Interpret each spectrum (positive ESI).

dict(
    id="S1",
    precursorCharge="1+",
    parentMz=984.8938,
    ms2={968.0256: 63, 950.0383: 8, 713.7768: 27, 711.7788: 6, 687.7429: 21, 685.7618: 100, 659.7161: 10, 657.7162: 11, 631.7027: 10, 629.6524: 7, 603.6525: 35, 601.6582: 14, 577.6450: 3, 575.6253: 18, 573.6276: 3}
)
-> Best ion formula, uncertain: C63H118NO6+. Retention time: 29.5 min.

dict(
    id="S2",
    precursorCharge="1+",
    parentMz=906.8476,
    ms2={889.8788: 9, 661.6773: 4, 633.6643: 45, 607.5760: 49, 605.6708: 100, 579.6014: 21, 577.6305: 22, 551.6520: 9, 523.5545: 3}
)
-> Best ion formula, uncertain: C57H112NO6+. This scan alone may not settle the call. Retention time: 29.5 min.

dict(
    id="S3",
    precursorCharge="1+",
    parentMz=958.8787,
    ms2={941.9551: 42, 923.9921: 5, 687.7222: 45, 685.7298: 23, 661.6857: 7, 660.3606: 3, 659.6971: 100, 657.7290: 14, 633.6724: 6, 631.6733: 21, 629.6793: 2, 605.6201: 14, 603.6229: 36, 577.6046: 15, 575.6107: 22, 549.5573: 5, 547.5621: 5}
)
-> Best ion formula, uncertain: C61H116NO6+. This scan alone may not settle the call. Retention time: 29.6 min.

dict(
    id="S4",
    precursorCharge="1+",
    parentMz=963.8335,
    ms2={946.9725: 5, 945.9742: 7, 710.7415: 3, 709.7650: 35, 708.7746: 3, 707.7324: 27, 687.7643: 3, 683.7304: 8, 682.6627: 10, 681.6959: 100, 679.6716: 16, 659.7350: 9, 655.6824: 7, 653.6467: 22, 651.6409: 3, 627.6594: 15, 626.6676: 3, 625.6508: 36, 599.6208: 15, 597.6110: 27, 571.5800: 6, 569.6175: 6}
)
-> Best ion formula, uncertain: C61H112NaO6+. This scan alone may not settle the call. Retention time: 29.6 min.

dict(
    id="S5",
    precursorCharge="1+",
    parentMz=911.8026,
    ms2={911.8060: (100, "C57H108NaO6+ (precursor)"), 656.5683: 2, 655.5651: (6, "C41H76NaO4+"), 634.5868: 2, 633.5833: (6, "C41H77O4+"), 630.5536: 2, 629.5494: 7, 628.5372: 4, 627.5332: (15, "C39H72NaO4+"), 608.5710: 3, 607.5669: (9, "C39H75O4+"), 606.5554: 4, 605.5518: (16, "C39H73O4+"), 601.5182: 2, 599.5022: (4, "C37H68NaO4+"), 579.5355: (2, "C37H71O4+"), 578.5244: 1, 577.5201: (4, "C37H69O4+"), 265.2531: (1, "C18H33O+"), 109.1013: (2, "C8H13+"), 97.1012: (1, "C7H13+"), 95.0855: (2, "C7H11+")}
)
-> Likely formula C57H108O6 ([M+Na]+, ion C57H108NaO6+). Likely class: Glycerolipids. Estimated probability 0.87. Retention time: 29.6 min.

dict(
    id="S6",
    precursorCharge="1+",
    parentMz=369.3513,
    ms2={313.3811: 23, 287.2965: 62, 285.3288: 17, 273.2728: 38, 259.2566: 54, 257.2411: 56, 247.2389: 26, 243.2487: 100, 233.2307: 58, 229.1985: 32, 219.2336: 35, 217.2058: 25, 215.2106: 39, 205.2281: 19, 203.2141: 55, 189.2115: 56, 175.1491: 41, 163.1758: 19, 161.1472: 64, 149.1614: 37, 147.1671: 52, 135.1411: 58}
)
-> Ion formula C27H45+; adduct and structure open. This scan alone may not settle the call. Much of the strong signal is not assigned to this ion. Retention time: 29.6 min.

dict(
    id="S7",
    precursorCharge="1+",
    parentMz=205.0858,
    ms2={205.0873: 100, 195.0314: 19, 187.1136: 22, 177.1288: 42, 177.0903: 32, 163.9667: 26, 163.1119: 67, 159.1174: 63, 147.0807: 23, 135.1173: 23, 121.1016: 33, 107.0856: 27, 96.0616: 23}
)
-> Best ion formula, uncertain: C12H13O3+. This scan alone may not settle the call. Retention time: 29.6 min.

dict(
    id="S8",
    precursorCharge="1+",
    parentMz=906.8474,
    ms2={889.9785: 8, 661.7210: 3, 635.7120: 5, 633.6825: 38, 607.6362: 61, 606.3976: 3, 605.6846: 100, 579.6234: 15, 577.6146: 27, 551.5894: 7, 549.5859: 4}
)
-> Best ion formula, uncertain: C57H112NO6+. Estimated probability 0.62. Retention time: 29.7 min.

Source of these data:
Sample origin: Homo sapiens
MS platform: LTQ Orbitrap Velos
This injection: time: 24 h; extract: chloroform/methanol lipid phase (MPLEx); method: lipidomics LC-MS/MS positive mode, LTQ Orbitrap Velos; treatment: mock infection (no virus); material: hepatocarcinoma cell line cells
Study: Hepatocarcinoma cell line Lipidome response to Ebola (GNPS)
